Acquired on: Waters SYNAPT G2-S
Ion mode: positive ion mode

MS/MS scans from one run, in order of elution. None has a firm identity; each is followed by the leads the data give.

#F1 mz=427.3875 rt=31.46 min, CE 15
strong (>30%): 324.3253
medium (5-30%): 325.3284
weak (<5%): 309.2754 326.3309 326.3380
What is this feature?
[M+H]+ of C25H50N2O3; a weak lead is carboxymethyl-dimethyl-[3-(octadecanoylamino)propyl]azanium, CCCCCCCCCCCCCCCCCC(=O)NCCC[N+](C)(C)CC(=O)[O-] or something close to it. Confidence 0.69.
Chance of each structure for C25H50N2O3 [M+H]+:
  carboxymethyl-dimethyl-[3-(octadecanoylamino)propyl]azanium, CCCCCCCCCCCCCCCCCC(=O)NCCC[N+](C)(C)CC(=O)[O-]: 0.69
  CC(C)CCCCCCCCCCCCCCC(=O)NCCC[N+](C)(C)CC(=O)[O-]: 0.06
  not listed: 0.25
Fragment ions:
  m/z 324.3253 C21H42NO+

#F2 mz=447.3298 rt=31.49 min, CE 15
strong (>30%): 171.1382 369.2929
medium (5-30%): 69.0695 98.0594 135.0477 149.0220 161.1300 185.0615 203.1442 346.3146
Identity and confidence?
The ion is C24H47O7+. This ion alone may not settle the call. Much of the strong signal is not assigned to this ion.

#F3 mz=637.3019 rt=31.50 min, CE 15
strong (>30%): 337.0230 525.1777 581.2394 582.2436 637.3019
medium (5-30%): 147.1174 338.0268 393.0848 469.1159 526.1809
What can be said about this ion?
Ion formula probably C33H51O8P2+. Confidence 0.58.
Fragment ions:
  m/z 147.1174 C11H15+
  m/z 393.0848 C15H23O8P2+
  m/z 469.1159 C21H27O8P2+
  m/z 525.1777 C25H35O8P2+
  m/z 581.2394 C29H43O8P2+ (C4H8 lost)
  m/z 637.3019 C33H51O8P2+ precursor

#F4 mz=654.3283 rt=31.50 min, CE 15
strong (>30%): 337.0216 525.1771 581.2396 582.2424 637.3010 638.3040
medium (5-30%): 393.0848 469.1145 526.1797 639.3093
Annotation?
Ion formula probably C33H54NO8P2+. A better scan would help confirm this. Confidence 0.78.
Fragment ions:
  m/z 393.0848 C15H23O8P2+
  m/z 469.1145 C21H27O8P2+
  m/z 525.1771 C25H35O8P2+
  m/z 581.2396 C29H43O8P2+ (C4H11N lost)
  m/z 637.3010 C33H51O8P2+ (NH3 lost)

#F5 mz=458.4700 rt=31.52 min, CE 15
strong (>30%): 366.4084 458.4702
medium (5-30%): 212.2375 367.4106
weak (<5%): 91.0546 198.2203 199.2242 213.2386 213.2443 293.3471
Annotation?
Likely benzyl-didodecyl-methylazanium, CCCCCCCCCCCC[N+](C)(CCCCCCCCCCCC)Cc1ccccc1 or a close isomer (C32H60N, [M]+). Confidence 0.76.
Chance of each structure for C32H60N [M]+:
  benzyl-didodecyl-methylazanium, CCCCCCCCCCCC[N+](C)(CCCCCCCCCCCC)Cc1ccccc1: 0.76
  not listed: 0.24
Fragment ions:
  m/z 91.0546 C7H7+
  m/z 212.2375 C14H30N+
  m/z 366.4084 C25H52N+ (C7H8 lost)
  m/z 458.4702 C32H60N+ precursor

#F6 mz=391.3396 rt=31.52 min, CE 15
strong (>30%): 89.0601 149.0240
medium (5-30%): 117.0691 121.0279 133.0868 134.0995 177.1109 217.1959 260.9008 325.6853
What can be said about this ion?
Ion formula probably C22H47O5+. This spectrum alone may not be enough to confirm it.

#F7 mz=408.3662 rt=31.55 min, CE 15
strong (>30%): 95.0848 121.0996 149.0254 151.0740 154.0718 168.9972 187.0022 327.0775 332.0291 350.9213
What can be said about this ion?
No confident formula. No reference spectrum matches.

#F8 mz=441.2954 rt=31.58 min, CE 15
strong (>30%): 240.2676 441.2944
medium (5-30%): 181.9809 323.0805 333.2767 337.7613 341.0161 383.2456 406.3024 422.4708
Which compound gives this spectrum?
No confident formula. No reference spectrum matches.

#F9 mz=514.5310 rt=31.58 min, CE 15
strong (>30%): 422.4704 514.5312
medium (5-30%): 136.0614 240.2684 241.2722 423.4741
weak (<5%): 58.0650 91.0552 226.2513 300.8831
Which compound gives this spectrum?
[M]+ of C36H68N; a weak lead is benzyl-methyl-di(tetradecyl)azanium, CCCCCCCCCCCCCC[N+](C)(CCCCCCCCCCCCCC)Cc1ccccc1 or something close to it. Likely class: Benzene and substituted derivatives. Confidence 0.51.
Chance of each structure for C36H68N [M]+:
  benzyl-methyl-di(tetradecyl)azanium, CCCCCCCCCCCCCC[N+](C)(CCCCCCCCCCCCCC)Cc1ccccc1: 0.37
  CCCCCCCCCCCCCCC[N+](C)(CCCCCCCCCCCCC)Cc1ccccc1 (in silico): 0.05
  not listed: 0.58
Fragment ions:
  m/z 226.2513 C15H32N+
  m/z 240.2684 C16H34N+
  m/z 422.4704 C29H60N+ (C7H8 lost)
  m/z 514.5312 C36H68N+ precursor

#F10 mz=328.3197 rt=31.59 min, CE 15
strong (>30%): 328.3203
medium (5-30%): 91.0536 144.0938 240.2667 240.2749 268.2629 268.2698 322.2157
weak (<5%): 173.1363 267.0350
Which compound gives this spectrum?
Ion formula probably C20H42NO2+.

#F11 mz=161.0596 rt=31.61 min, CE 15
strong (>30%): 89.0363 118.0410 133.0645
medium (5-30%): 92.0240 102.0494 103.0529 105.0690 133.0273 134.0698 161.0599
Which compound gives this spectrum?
Likely 4-Methoxycinnamic acid, COc1ccc(C=CC(=O)O)cc1 (C10H10O3, [M+H-H2O]+). Confidence 0.77.
Chance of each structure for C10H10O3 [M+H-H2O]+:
  4-Methoxycinnamic acid, COc1ccc(C=CC(=O)O)cc1: 0.77
  3-Methoxycinnamic acid, COc1cccc(C=CC(=O)O)c1: 0.03
  not listed: 0.20
Fragment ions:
  m/z 89.0363 C7H5+ (C3H4O2 lost)
  m/z 103.0529 C8H7+ (C2H2O2 lost)
  m/z 105.0690 C8H9+ (C2O2 lost)
  m/z 133.0273 C8H5O2+ (C2H4 lost)
  m/z 133.0645 C9H9O+ (CO lost)
  m/z 161.0599 C10H9O2+ precursor

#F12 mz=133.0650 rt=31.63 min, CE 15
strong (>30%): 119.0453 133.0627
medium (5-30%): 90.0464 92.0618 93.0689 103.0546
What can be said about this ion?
Ion formula probably C9H9O+. Possibly formed in the source. Confidence 0.54.
Fragment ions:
  m/z 103.0546 C8H7+ (CH2O lost)
  m/z 133.0627 C9H9O+ precursor

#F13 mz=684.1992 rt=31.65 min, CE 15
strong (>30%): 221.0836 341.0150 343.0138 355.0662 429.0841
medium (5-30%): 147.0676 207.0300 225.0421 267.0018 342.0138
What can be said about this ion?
Likely siloxane background ion. Confidence 0.95.

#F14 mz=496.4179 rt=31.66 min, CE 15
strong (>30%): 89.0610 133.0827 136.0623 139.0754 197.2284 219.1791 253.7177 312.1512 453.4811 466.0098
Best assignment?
Fragments with one fitting formula: 89.0610 C4H9O2+. No confident formula. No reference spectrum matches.

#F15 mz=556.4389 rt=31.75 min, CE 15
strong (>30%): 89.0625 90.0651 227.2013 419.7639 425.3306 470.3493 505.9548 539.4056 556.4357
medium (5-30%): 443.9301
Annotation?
Ion formula probably C28H62NO9+. A better scan would help confirm this. Much of the strong signal is not assigned to this ion.
